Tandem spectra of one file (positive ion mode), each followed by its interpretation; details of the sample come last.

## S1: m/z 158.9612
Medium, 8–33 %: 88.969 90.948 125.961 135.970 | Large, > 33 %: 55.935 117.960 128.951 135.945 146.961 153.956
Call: Likely inorganic or metal-containing ion. (p = 0.80). tR 201 s.

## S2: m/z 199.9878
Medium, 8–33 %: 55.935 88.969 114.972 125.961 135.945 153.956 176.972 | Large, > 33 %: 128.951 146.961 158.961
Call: Likely inorganic or metal-containing ion. (p = 0.80). tR 201 s.

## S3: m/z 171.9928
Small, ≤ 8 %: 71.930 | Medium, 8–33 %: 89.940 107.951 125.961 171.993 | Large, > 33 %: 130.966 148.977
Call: Likely inorganic or metal-containing ion. (p = 0.80). tR 201 s.

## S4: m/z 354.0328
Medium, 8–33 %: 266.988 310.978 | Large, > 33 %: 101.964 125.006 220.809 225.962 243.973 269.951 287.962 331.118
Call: Likely inorganic or metal-containing ion. (p = 0.80). tR 202 s.

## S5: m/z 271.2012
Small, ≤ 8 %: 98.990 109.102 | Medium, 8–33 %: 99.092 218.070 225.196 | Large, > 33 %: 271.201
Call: Ion formula probably C14H27N2O3+. Another ion of the same compound would help confirm this. (p = 0.56). tR 203 s.
Assigned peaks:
  99.092 = C5H11N2+ (loss of C9H16O3)
  109.102 = C8H13+ (loss of C6H14N2O3)
  225.196 = C13H25N2O+ (loss of CH2O2)
  271.201 = C14H27N2O3+ precursor

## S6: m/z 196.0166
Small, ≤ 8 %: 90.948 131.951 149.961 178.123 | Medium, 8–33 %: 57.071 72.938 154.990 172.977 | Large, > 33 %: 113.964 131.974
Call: Likely inorganic or metal-containing ion. (p = 0.80). tR 202 s.

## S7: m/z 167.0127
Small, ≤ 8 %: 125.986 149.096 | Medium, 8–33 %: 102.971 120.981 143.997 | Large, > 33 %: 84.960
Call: Likely inorganic or metal-containing ion. (p = 0.80). tR 203 s.

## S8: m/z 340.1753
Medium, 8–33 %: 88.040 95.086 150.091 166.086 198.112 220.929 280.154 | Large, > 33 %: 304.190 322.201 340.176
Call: Ion formula C17H26NO6+; adduct and structure open. A better scan would help confirm this. tR 199 s.

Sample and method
Source given for the study: environmental samples
Study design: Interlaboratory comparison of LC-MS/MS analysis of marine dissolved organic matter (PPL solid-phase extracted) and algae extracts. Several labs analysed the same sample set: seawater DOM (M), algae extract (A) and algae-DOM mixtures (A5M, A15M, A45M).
Extract: PPL solid-phase extraction
Material: algae extract
Method: laboratory 8
Study: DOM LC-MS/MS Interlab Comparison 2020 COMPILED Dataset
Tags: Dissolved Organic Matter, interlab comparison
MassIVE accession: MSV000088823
